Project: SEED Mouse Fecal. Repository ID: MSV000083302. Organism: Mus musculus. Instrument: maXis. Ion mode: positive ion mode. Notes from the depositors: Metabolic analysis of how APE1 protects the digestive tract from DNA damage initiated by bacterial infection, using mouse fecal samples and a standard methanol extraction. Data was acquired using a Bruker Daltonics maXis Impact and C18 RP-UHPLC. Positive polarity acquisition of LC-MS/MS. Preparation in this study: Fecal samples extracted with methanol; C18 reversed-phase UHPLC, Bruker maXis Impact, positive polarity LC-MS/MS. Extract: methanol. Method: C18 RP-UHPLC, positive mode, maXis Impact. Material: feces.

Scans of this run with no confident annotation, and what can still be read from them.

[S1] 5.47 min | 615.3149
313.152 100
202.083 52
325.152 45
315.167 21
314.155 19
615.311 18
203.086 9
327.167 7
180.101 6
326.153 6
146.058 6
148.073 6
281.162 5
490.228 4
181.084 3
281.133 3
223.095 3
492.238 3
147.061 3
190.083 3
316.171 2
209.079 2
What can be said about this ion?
Tentatively Urobilinogen, CCC1=C(C)C(Cc2[nH]c(Cc3[nH]c(CC4NC(=O)C(C)=C4CC)c(C)c3CCC(=O)O)c(CCC(=O)O)c2C)NC1=O (C33H44N4O6, [M+Na]+). Class: Tetrapyrroles and derivatives.
Possible structures for C33H44N4O6 [M+Na]+ (probability): Urobilinogen, CCC1=C(C)C(Cc2[nH]c(Cc3[nH]c(CC4NC(=O)C(C)=C4CC)c(C)c3CCC(=O)O)c(CCC(=O)O)c2C)NC1=O 56%; CCC1=C(C)C(Cc2[nH]c(Cc3[nH]c(CC4NC(=O)C(CC)=C4C)c(C)c3CCC(=O)O)c(CCC(=O)O)c2C)NC1=O 16%; something else 28%
Peak formulas, by exact mass: 180.101 = C10H14NO2+; 615.311 = C33H44N4NaO6+ (precursor)

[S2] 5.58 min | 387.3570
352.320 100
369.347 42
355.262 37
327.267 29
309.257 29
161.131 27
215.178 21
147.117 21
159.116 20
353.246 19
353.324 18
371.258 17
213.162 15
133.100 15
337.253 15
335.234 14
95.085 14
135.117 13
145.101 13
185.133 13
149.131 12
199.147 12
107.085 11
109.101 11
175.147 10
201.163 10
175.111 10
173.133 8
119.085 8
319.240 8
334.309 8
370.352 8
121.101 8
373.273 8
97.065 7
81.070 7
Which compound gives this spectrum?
Precursor loses H2O to 369.347, H2O + NH3 to 352.320. By mass alone: 147.117 C11H15+, 135.117 C10H15+, 121.101 C9H13+, 119.085 C9H11+, 109.101 C8H13+, 81.070 C6H9+.

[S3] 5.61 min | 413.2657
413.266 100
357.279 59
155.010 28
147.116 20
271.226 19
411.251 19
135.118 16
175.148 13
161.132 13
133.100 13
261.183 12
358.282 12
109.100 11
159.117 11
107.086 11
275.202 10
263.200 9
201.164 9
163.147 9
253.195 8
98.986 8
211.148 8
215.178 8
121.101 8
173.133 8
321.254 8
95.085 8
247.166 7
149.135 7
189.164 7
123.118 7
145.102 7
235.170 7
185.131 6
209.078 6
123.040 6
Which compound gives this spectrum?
Ion formula probably C24H38NaO4+. Class: Steroids and steroid derivatives.
Possible structures for C24H38O4 [M+Na]+ (probability): CC(CCC(=O)O)C1CCC2C3CC(=O)C4CC(O)CCC4(C)C3CCC12C 10%; 7alpha-hydroxy-3-oxo-5beta-cholan-24-oate, CC(CCC(=O)O)C1CCC2C3C(O)CC4CC(=O)CCC4(C)C3CCC12C 8%; Apocholic acid, CC(CCC(=O)O)C1CCC2=C3CCC4CC(O)CCC4(C)C3CC(O)C21C 8%; something else 74%
Peak formulas, by exact mass: 95.085 = C7H11+; 107.086 = C8H11+; 109.100 = C8H13+; 121.101 = C9H13+; 123.040 = C5H8NaO2+; 123.118 = C9H15+; 135.118 = C10H15+; 145.102 = C11H13+; 147.116 = C11H15+; 159.117 = C12H15+; 161.132 = C12H17+; 163.147 = C12H19+; 173.133 = C13H17+; 175.148 = C13H19+; 189.164 = C14H21+; 201.164 = C15H21+; 209.078 = C9H14NaO4+; 211.148 = C16H19+; 235.170 = C15H23O2+ loss of C9H15NaO2; 253.195 = C19H25+ loss of C5H13NaO4; 263.200 = C17H27O2+ loss of C7H11NaO2; 271.226 = C16H31O3+ loss of C8H7NaO; 275.202 = C18H27O2+ loss of C6H11NaO2; 413.266 = C24H38NaO4+ (precursor)

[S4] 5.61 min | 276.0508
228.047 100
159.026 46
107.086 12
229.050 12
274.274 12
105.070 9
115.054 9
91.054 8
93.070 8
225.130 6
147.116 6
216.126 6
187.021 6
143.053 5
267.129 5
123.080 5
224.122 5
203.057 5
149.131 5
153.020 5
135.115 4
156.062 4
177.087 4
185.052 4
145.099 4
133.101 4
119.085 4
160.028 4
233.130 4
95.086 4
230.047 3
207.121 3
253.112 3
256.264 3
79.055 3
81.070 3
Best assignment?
Ion formula probably C14H14NOS2+.
Peak formulas, by exact mass: 91.054 = C7H7+ loss of C7H7NOS2; 93.070 = C7H9+ loss of C7H5NOS2; 105.070 = C8H9+ loss of C6H5NOS2; 107.086 = C8H11+ loss of C6H3NOS2; 115.054 = C9H7+ loss of C5H7NOS2; 119.085 = C9H11+ loss of C5H3NOS2; 123.080 = C8H11O+ loss of C6H3NS2; 145.099 = C11H13+ loss of C3HNOS2; 159.026 = C10H7S+ loss of C4H7NOS; 187.021 = C11H7OS+ loss of C3H7NS; 228.047 = C13H10NOS+ loss of CH4S

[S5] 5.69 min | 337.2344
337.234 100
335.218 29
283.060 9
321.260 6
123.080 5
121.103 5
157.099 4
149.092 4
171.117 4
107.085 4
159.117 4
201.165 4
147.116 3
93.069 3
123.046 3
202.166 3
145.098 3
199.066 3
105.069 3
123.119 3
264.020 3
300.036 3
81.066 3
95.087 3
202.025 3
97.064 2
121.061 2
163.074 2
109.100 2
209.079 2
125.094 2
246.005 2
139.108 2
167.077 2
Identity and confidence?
Ion formula probably C20H33O4+. This scan alone may not settle the call.

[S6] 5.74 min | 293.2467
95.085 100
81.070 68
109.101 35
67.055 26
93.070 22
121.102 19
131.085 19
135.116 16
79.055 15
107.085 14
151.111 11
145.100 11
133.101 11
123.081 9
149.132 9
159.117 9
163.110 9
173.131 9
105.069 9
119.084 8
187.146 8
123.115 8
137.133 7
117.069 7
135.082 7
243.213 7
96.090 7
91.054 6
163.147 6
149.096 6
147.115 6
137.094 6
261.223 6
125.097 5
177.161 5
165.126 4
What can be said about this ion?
Tentatively the lipid FA 18:3 methyl ester (C19H32O2, [M+H]+).
Peak formulas, by exact mass: 67.055 = C5H7+; 79.055 = C6H7+; 81.070 = C6H9+; 91.054 = C7H7+; 93.070 = C7H9+; 95.085 = C7H11+ loss of C12H22O2; 105.069 = C8H9+ loss of C11H24O2; 107.085 = C8H11+ loss of C11H22O2; 109.101 = C8H13+ loss of C11H20O2; 117.069 = C9H9+ loss of C10H24O2; 119.084 = C9H11+ loss of C10H22O2; 121.102 = C9H13+ loss of C10H20O2; 123.081 = C8H11O+ loss of C11H22O; 125.097 = C8H13O+ loss of C11H20O; 131.085 = C10H11+ loss of C9H22O2; 133.101 = C10H13+ loss of C9H20O2; 135.116 = C10H15+ loss of C9H18O2; 137.094 = C9H13O+ loss of C10H20O; 137.133 = C10H17+ loss of C9H16O2; 145.100 = C11H13+ loss of C8H20O2; 147.115 = C11H15+ loss of C8H18O2; 149.096 = C10H13O+ loss of C9H20O; 149.132 = C11H17+ loss of C8H16O2; 151.111 = C10H15O+ loss of C9H18O; 159.117 = C12H15+ loss of C7H18O2; 163.110 = C11H15O+ loss of C8H18O; 163.147 = C12H19+ loss of C7H14O2; 165.126 = C11H17O+ loss of C8H16O; 261.223 = C18H29O+ loss of CH4O

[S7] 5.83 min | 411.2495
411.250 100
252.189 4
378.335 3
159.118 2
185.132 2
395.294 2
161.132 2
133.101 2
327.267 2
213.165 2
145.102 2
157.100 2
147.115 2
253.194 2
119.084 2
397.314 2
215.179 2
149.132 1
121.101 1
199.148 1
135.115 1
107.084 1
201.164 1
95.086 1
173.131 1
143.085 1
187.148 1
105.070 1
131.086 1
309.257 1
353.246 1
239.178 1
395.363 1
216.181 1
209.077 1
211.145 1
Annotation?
Likely formula C24H36O4 ([M+Na]+, ion C24H36NaO4+). Class: Steroids and steroid derivatives.
Possible structures for C24H36O4 [M+Na]+ (probability): 9(11),(5beta)-Cholenic acid-3alpha-ol-12-one, CC(CCC(=O)O)C1CCC2C3CCC4CC(O)CCC4(C)C3=CC(=O)C12C 18%; CC(C=CC(=O)O)C1CCC2C3C(=O)CC4CC(O)CCC4(C)C3CCC12C 13%; something else 69%
Peak formulas, by exact mass: 95.086 = C7H11+; 105.070 = C8H9+; 121.101 = C9H13+; 131.086 = C10H11+; 133.101 = C10H13+; 143.085 = C11H11+; 145.102 = C11H13+; 149.132 = C11H17+; 157.100 = C12H13+; 159.118 = C12H15+; 161.132 = C12H17+; 185.132 = C14H17+; 187.148 = C14H19+; 199.148 = C15H19+; 201.164 = C15H21+; 209.077 = C9H14NaO4+; 213.165 = C16H21+ loss of C8H15NaO4; 411.250 = C24H36NaO4+ (precursor)

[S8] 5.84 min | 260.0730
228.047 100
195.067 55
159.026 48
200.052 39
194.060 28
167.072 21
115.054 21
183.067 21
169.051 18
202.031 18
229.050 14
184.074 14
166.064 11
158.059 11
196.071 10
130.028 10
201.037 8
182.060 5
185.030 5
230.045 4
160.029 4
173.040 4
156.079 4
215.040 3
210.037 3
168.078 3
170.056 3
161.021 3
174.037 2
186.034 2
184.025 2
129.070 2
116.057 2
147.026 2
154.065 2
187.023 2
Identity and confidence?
Ion formula probably C14H14NO2S+.
Peak formulas, by exact mass: 115.054 = C9H7+ loss of C5H7NO2S; 158.059 = C10H8NO+ loss of C4H6OS; 159.026 = C10H7S+ loss of C4H7NO2; 166.064 = C12H8N+ loss of C2H6O2S; 182.060 = C12H8NO+ loss of C2H6OS; 184.074 = C12H10NO+ loss of C2H4OS; 194.060 = C13H8NO+ loss of CH6OS; 200.052 = C12H10NS+ loss of C2H4O2; 201.037 = C12H9OS+ loss of C2H5NO; 202.031 = C11H8NOS+ loss of C3H6O; 228.047 = C13H10NOS+ loss of CH4O
